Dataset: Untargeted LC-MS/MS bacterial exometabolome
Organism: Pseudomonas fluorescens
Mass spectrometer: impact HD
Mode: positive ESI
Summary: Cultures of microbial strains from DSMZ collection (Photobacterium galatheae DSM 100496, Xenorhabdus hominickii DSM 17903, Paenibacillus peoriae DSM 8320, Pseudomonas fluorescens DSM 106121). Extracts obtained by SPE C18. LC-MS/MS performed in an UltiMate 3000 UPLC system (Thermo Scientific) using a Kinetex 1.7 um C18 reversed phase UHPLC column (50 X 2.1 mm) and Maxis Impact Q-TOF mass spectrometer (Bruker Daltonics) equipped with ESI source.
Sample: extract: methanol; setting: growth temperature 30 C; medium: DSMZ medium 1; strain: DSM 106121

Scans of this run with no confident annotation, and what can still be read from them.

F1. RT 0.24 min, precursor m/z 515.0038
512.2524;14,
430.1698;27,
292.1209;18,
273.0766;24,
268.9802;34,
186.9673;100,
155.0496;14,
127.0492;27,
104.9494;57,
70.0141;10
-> Reads as inorganic or metal-containing ion. A better scan would help confirm this. (p = 0.78)

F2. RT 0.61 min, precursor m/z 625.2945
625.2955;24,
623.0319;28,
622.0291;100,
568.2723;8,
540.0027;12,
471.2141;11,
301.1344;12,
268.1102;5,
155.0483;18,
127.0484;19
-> Tentative composition C29H42N6NaO8+. The call may need more than this one scan. Much of the strong signal is not assigned to this ion.

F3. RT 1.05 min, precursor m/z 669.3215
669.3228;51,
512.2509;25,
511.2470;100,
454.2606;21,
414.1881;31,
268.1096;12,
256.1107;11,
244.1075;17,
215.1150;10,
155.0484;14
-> Unassigned.

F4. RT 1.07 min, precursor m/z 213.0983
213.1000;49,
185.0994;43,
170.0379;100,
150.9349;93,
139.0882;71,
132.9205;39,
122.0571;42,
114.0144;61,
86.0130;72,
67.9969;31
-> No confident match or formula.

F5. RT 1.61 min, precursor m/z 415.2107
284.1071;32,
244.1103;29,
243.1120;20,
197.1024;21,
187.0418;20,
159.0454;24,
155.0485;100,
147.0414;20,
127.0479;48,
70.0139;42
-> Not annotated.

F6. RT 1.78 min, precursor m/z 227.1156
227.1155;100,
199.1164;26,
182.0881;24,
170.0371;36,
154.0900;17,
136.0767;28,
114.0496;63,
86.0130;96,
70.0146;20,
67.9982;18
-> Low-mass fragments fit 136.0767 C8H10NO+.

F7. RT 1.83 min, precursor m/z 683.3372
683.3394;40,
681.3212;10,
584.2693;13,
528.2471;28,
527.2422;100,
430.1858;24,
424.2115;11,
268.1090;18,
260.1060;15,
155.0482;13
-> Tentative formulas, best first: C40H47N2O8+ 0.33.

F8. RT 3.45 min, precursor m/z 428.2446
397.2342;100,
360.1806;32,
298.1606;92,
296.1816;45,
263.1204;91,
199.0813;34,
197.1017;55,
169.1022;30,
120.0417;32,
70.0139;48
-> Losses from the precursor: C5H8 to 360.1806. Low-mass fragments fit 169.1022 C13H13+.
